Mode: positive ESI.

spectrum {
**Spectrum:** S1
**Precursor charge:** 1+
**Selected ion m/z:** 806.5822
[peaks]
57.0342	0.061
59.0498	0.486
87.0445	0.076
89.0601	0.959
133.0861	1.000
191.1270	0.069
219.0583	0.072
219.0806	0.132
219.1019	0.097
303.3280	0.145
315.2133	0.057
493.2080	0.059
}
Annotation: Low-mass fragments fit 133.0861 C6H13O3+, 89.0601 C4H9O2+, 87.0445 C4H7O2+. Commonly read as 133.0861 (polyethylene glycol unit), 89.0601 (polyethylene glycol unit), though other structures fit. No formula scored well. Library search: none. RT 4.4 min.

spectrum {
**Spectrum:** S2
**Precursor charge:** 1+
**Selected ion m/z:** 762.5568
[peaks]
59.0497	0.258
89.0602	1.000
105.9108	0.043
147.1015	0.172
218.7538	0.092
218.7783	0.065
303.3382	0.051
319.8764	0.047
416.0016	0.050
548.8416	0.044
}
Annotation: Best ion formula, uncertain: C37H80NO14+. Confidence 0.61. RT 4.5 min.
Peak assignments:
m/z 59.0497 C3H7O+
m/z 89.0602 C4H9O2+
m/z 147.1015 C7H15O3+
Possible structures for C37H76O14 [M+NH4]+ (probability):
CC(CO)OCC(C)OCC(C)OCC(C)OCC(C)OCC(C)OCC(C)OCC(C)OCC(C)OCC(C)OCC(C)OCCOCCO (in silico) 0.06
COCC(O)COC(C)COC(C)COC(C)COC(C)COC(C)COC(C)COC(C)COC(C)COC(C)COC(C)COC(C)CO 0.06
something else 0.88

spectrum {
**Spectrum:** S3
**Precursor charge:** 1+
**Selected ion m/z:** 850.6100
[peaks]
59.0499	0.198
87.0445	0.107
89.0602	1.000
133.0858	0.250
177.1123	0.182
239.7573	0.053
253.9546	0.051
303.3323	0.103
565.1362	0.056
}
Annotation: Best ion formula, uncertain: C41H88NO16+. Likely class: Organooxygen compounds. Confidence 0.57. RT 4.5 min.
Peak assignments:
m/z 59.0499 C3H7O+
m/z 87.0445 C4H7O2+
m/z 89.0602 C4H9O2+
m/z 133.0858 C6H13O3+
m/z 177.1123 C8H17O4+
Possible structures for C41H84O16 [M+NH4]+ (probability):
CCCCCCCCCCCOCCOCCOCCOCCOCCOCCOCCOCCOCCOCCOCCOCCOCCOCCOCCO 0.42
something else 0.58

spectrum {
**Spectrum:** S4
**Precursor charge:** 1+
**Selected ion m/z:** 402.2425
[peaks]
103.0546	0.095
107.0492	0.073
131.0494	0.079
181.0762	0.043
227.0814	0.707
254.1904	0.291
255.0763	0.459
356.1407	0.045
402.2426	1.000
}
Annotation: Low-mass fragments fit 107.0492 C7H7O+, 103.0546 C8H7+. No formula scored well. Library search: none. RT 4.5 min.

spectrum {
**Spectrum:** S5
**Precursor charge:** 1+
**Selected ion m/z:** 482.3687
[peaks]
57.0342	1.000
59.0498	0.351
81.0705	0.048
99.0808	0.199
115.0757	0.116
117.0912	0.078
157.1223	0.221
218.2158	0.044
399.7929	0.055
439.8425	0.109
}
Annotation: Likely formula C24H48O8 ([M+NH4]+, ion C24H52NO8+). Confidence 0.87. RT 4.5 min.
Peak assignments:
m/z 57.0342 C3H5O+
m/z 59.0498 C3H7O+
m/z 81.0705 C6H9+
m/z 99.0808 C6H11O+
m/z 115.0757 C6H11O2+
m/z 117.0912 C6H13O2+
m/z 157.1223 C9H17O2+
Possible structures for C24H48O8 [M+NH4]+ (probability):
C=CCOCC(C)OCC(C)OCC(C)OCC(C)OCC(C)OCC(C)OCC(C)O (in silico) 0.22
something else 0.78

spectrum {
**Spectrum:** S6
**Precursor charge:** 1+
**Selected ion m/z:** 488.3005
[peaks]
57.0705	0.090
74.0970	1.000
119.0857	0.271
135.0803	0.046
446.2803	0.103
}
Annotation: Low-mass fragments fit 119.0857 C9H11+, 74.0970 C4H12N+. No formula scored well. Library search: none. RT 4.5 min.

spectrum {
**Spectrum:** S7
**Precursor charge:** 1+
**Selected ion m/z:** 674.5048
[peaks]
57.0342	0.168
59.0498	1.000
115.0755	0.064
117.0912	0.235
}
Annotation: [M+NH4]+ of C33H68O12, probably PPG (11), CC(O)COC(C)COC(C)COC(C)COC(C)COC(C)COC(C)COC(C)COC(C)COC(C)COC(C)CO. Confidence 0.84. RT 4.6 min.
Peak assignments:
m/z 57.0342 C3H5O+
m/z 59.0498 C3H7O+
m/z 115.0755 C6H11O2+
m/z 117.0912 C6H13O2+
Possible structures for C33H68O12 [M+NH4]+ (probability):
PPG (11), CC(O)COC(C)COC(C)COC(C)COC(C)COC(C)COC(C)COC(C)COC(C)COC(C)COC(C)CO 0.84
something else 0.16

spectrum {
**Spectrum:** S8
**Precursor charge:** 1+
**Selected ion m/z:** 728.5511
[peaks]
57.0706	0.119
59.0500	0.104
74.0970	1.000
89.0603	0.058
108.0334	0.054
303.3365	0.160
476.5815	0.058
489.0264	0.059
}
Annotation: Low-mass fragments fit 89.0603 C4H9O2+, 74.0970 C4H12N+. Tentative formulas, best first: C37H78NO12+, score 0.15. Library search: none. RT 4.6 min.

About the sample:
Organism: Staphylococcus
Mass spectrometer: Q Exactive HF
Preparation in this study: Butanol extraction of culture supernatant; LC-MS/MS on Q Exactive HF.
Study design: Butanol-extracted peptides from bacterial culture supernatants of Staphylococcus were analysed by non-targeted LC-MS/MS. The design includes heterologous expression of an antimicrobial peptide gene cluster and knockouts of individual cluster genes, plus cultures in different media.
Title: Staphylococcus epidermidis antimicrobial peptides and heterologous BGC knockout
